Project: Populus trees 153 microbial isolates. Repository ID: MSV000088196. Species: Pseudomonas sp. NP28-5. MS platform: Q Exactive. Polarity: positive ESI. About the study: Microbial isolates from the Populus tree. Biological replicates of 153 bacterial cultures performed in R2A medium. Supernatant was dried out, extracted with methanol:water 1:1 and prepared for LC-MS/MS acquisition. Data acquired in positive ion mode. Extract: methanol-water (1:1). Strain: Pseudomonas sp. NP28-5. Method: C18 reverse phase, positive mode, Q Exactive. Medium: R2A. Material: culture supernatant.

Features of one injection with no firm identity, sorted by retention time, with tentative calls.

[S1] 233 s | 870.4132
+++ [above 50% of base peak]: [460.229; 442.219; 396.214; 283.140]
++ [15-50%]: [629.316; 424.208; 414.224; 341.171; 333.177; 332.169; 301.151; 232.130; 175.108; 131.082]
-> Small ions: 131.082 C5H11N2O2+.

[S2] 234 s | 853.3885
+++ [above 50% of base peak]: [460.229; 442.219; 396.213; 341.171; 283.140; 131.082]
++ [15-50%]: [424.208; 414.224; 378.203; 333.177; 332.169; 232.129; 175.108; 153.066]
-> Best ion formula, uncertain: C32H57N10O17+. Confidence 0.67.
Peak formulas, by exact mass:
  131.082 C5H11N2O2+
  153.066 C7H9N2O2+
  175.108 C7H15N2O3+
  232.129 C9H18N3O4+
  283.140 C12H19N4O4+
  333.177 C13H25N4O6+
  341.171 C16H25N2O6+
Possible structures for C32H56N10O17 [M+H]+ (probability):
  Gramibactin B, CCCCCCCC(=O)NC(C(=O)NC(C(=O)NC(C(=O)NC(CCC[N+]([O-])=NO)C(=O)NCC(=O)NC(CCC[N+]([O-])=NO)C(=O)O)C(C)O)C(C)O)C(O)C(=O)O: 16%
  something else: 84%

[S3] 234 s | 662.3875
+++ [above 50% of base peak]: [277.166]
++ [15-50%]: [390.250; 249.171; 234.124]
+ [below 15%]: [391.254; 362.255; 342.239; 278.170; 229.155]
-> Best ion formula, uncertain: C32H52N7O8+. Another ion of the same compound would help confirm this. Confidence 0.61.
Peak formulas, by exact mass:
  229.155 C11H21N2O3+
  234.124 C12H16N3O2+
  249.171 C13H21N4O+
  277.166 C14H21N4O2+

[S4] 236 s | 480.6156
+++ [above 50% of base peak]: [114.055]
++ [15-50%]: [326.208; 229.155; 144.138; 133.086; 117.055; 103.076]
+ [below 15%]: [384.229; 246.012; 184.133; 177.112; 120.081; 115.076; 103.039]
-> Small ions: 144.138 C8H18NO+, 133.086 C6H13O3+, 117.055 C5H9O3+, 115.076 C6H11O2+, 114.055 C5H8NO2+, 103.076 C5H11O2+, 103.039 C4H7O3+. Commonly read as 133.086 (polyethylene glycol unit), though other structures fit.

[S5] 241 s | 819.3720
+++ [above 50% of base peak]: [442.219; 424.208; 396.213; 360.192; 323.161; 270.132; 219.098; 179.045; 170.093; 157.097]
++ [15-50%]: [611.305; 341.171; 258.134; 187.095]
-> Small ions: 170.093 C7H12N3O2+, 157.097 C7H13N2O2+.

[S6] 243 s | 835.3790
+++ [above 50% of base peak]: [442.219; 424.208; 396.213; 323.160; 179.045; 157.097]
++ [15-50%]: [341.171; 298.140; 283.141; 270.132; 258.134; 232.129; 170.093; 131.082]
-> Small ions: 170.093 C7H12N3O2+, 157.097 C7H13N2O2+, 131.082 C5H11N2O2+.

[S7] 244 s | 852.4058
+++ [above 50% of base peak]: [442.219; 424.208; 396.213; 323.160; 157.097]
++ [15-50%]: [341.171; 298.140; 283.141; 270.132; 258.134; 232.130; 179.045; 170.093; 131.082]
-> Small ions: 170.093 C7H12N3O2+, 157.097 C7H13N2O2+, 131.082 C5H11N2O2+.

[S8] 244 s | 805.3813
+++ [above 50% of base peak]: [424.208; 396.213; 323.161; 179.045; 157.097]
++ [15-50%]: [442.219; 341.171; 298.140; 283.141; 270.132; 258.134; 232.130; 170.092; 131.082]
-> Small ions: 170.092 C7H12N3O2+, 157.097 C7H13N2O2+, 131.082 C5H11N2O2+.

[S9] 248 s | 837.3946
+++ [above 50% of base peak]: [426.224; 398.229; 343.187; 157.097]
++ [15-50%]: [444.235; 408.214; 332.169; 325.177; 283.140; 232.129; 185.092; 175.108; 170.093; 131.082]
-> Small ions: 170.093 C7H12N3O2+, 157.097 C7H13N2O2+, 131.082 C5H11N2O2+.

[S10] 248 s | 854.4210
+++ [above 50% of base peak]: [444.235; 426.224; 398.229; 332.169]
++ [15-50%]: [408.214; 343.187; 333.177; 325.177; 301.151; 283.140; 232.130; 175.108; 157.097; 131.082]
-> Small ions: 157.097 C7H13N2O2+, 131.082 C5H11N2O2+.

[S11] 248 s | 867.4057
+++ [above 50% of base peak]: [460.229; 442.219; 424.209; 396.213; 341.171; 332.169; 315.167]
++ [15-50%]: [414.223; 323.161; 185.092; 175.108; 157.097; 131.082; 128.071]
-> Best ion formula, uncertain: C33H59N10O17+. Confidence 0.55.
Peak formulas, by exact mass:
  128.071 C6H10NO2+
  131.082 C5H11N2O2+
  157.097 C7H13N2O2+
  175.108 C7H15N2O3+
  185.092 C8H13N2O3+

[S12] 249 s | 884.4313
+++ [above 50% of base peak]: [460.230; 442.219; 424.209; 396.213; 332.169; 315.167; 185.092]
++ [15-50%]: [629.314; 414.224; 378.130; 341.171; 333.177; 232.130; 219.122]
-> Unassigned.

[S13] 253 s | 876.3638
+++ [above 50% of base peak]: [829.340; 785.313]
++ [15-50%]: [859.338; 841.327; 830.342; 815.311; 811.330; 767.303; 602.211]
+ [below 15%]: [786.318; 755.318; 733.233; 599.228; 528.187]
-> Neutral losses: NH3 to 859.338, H2O + NH3 to 841.327.

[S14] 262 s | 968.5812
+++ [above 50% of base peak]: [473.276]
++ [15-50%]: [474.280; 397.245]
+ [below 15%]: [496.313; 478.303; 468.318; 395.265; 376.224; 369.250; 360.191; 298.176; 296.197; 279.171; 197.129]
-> Tentatively CC(C)CC(NC(=O)C(Cc1ccccc1)NC(=O)C1CCCN1C(=O)C1CCCN1C(=O)C(NC(=O)C(NC(=O)C(NC(=O)C1CCCN1C(=O)C(N)C(C)O)C(C)C)C(C)C)C(C)C)C(=O)O or a related isomer (C49H77N9O11, [M+H]+). Class: Polypeptides. Confidence 0.50.
Peak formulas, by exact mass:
  197.129 C10H17N2O2+
  279.171 C15H23N2O3+
  296.197 C15H26N3O3+
  298.176 C14H24N3O4+
  360.191 C19H26N3O4+
Possible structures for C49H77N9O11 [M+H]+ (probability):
  CC(C)CC(NC(=O)C(Cc1ccccc1)NC(=O)C1CCCN1C(=O)C1CCCN1C(=O)C(NC(=O)C(NC(=O)C(NC(=O)C1CCCN1C(=O)C(N)C(C)O)C(C)C)C(C)C)C(C)C)C(=O)O: 38%
  something else: 62%

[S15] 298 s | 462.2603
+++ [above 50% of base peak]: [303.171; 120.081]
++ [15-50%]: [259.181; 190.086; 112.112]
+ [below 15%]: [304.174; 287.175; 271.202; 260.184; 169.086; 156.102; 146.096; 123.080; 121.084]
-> C24H36N3O6+; most likely C24H35N3O6 as [M+H]+. No structure assigned. Class: Carboxylic acids and derivatives. Confidence 0.87.
Peak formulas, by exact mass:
  112.112 C7H14N+
  123.080 C8H11O+
  146.096 C10H12N+
  156.102 C8H14NO2+
  169.086 C9H13O3+
  190.086 C11H12NO2+
  259.181 C16H23N2O+
  271.202 C14H27N2O3+
  287.175 C17H23N2O2+
  303.171 C17H23N2O3+
